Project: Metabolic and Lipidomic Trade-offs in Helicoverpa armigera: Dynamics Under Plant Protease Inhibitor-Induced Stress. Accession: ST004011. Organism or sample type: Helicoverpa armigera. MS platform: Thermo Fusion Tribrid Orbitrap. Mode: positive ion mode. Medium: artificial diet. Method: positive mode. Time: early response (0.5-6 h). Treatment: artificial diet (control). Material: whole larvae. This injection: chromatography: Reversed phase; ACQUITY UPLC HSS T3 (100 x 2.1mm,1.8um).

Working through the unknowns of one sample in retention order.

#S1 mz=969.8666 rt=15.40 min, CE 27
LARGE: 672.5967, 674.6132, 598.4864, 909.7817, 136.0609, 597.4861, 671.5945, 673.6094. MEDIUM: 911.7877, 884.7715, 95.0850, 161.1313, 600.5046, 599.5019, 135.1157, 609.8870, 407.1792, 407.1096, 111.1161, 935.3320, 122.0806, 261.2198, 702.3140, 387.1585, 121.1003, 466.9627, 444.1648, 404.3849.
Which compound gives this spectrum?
By mass alone: 122.0806 C4H12NO3+, 121.1003 C9H13+, 111.1161 C8H15+, 95.0850 C7H11+. No confident formula. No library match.

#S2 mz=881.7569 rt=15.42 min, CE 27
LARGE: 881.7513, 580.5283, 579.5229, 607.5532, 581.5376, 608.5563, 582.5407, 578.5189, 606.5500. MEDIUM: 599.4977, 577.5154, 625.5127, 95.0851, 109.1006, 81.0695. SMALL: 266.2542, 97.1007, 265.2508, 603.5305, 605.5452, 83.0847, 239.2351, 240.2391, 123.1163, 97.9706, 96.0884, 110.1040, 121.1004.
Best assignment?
The ion is C55H102NaO6+. This scan alone may not settle the call. The spectrum may be mixed.

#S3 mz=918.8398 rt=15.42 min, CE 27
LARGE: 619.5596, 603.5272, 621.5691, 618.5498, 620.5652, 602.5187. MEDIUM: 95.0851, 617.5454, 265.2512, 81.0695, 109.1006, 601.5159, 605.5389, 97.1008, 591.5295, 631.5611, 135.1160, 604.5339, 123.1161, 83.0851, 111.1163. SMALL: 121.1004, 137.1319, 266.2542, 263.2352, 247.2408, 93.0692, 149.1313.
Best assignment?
The ion is C58H110NO6+. Likely class: Glycerolipids. The selected precursor is its M+2 isotope peak. (p = 0.93)

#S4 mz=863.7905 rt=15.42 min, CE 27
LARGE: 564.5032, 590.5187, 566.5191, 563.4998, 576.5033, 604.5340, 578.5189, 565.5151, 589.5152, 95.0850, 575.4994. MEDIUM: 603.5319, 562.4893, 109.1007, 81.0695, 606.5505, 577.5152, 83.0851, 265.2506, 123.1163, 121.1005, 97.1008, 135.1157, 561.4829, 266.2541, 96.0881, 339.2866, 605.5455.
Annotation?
Tentative composition C54H104NO6+.

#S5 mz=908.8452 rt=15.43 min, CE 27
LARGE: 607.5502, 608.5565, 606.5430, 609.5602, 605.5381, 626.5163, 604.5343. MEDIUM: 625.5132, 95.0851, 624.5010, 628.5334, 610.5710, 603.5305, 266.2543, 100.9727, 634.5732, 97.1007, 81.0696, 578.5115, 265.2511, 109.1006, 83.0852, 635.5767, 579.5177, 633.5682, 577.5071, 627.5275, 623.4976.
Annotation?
By mass alone: 109.1006 C8H13+, 97.1007 C7H13+, 95.0851 C7H11+, 83.0852 C6H11+, 81.0696 C6H9+. No confident formula. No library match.

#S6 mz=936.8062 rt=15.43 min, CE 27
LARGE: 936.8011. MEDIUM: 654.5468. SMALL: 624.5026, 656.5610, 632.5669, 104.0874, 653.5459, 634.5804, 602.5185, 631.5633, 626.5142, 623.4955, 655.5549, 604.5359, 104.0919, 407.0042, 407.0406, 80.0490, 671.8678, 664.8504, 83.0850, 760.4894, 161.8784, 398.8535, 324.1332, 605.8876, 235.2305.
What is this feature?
Tentative composition C58H107NNaO6+. Another ion of the same compound would help confirm this. (p = 0.87).
Assigned peaks: 80.0490 C5H6N+; 83.0850 C6H11+; 602.5185 C40H69NNaO+; 604.5359 C40H71NNaO+; 623.4955 C39H68NaO4+; 626.5142 C40H68NO4+; 632.5669 C42H75NNaO+; 654.5468 C42H72NO4+; 655.5549 C41H76NaO4+; 936.8011 precursor

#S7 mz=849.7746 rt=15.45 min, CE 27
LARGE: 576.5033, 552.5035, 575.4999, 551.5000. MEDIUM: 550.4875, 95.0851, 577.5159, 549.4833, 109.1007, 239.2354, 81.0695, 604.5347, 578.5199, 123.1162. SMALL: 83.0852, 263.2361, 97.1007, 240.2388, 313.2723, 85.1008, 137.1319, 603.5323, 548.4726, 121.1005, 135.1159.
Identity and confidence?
Tentative composition C53H102NO6+.

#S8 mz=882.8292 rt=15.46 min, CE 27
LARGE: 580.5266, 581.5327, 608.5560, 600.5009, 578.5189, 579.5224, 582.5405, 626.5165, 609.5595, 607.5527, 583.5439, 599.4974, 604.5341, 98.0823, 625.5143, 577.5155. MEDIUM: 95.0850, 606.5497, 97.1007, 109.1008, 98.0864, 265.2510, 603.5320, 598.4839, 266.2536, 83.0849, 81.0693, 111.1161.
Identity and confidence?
By mass alone: 111.1161 C8H15+, 109.1008 C8H13+, 97.1007 C7H13+, 95.0850 C7H11+, 83.0849 C6H11+, 81.0693 C6H9+. No confident formula. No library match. The spectrum may be mixed.

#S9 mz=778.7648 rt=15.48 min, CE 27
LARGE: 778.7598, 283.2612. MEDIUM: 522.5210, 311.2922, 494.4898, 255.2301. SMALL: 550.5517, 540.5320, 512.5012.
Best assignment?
Tentative composition C50H100NO4+. (p = 0.53).
Assigned peaks: 255.2301 C16H31O2+; 283.2612 C18H35O2+; 311.2922 C20H39O2+; 494.4898 C32H64NO2+; 522.5210 C34H68NO2+; 540.5320 C34H70NO3+; 550.5517 C36H72NO2+; 778.7598 precursor

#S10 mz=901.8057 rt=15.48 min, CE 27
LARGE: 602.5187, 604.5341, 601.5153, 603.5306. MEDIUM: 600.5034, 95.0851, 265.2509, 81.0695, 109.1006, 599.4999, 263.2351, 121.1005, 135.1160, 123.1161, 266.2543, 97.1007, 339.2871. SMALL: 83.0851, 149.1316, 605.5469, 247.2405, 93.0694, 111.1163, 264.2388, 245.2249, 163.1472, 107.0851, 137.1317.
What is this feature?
By mass alone: 135.1160 C10H15+, 123.1161 C9H15+, 121.1005 C9H13+, 109.1006 C8H13+, 97.1007 C7H13+, 95.0851 C7H11+, 81.0695 C6H9+. No confident formula. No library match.

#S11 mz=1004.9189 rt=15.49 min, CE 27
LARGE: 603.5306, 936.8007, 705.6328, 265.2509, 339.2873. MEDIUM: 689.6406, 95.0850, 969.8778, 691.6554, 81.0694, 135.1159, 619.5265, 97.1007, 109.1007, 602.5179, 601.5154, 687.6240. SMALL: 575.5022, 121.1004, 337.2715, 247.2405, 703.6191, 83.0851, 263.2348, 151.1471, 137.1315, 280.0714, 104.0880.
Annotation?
Tentative composition C63H122NO7+.
Assigned peaks: 81.0694 C6H9+; 95.0850 C7H11+; 97.1007 C7H13+; 109.1007 C8H13+; 121.1004 C9H13+; 135.1159 C10H15+; 247.2405 C18H31+; 265.2509 C18H33O+; 337.2715 C21H37O3+; 339.2873 C21H39O3+; 575.5022 C37H67O4+; 603.5306 C39H71O4+; 619.5265 C39H71O5+; 687.6240 C45H83O4+; 689.6406 C45H85O4+; 691.6554 C45H87O4+; 705.6328 C45H85O5+; 969.8778 C63H117O6+ (H2O + NH3 lost)

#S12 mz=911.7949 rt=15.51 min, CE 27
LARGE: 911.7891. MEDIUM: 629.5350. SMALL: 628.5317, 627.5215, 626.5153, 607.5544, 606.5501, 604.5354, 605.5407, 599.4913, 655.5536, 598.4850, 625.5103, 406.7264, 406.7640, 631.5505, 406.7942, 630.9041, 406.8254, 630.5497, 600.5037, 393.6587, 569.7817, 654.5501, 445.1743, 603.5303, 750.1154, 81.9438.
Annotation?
Tentative composition C57H106NaO6+. The selected precursor is its M+2 isotope peak.

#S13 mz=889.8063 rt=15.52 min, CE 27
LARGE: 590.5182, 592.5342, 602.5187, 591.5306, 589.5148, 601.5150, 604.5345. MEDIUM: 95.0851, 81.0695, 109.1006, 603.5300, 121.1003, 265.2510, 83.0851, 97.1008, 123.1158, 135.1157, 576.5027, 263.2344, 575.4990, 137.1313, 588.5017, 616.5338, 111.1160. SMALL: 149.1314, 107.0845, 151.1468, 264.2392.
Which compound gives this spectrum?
The ion is C56H106NO6+. The selected precursor is its M+1 isotope peak. (p = 0.97)

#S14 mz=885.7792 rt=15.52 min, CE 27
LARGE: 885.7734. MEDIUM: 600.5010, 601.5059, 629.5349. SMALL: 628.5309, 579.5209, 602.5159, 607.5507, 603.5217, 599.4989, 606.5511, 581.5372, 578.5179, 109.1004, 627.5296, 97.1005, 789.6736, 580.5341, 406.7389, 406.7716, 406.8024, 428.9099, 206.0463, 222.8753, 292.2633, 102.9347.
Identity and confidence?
Tentative composition C55H104NaO6+. The selected precursor is its M+2 isotope peak.

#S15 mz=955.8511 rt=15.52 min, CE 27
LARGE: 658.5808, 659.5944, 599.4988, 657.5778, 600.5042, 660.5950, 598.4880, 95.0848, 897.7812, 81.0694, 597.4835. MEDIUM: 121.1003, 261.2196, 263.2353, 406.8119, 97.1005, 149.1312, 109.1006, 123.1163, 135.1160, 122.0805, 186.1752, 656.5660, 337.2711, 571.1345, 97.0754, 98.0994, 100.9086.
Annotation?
By mass alone: 135.1160 C10H15+, 123.1163 C9H15+, 122.0805 C4H12NO3+, 121.1003 C9H13+, 109.1006 C8H13+, 97.1005 C7H13+, 97.0754 C5H9N2+, 95.0848 C7H11+, 81.0694 C6H9+. No confident formula. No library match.
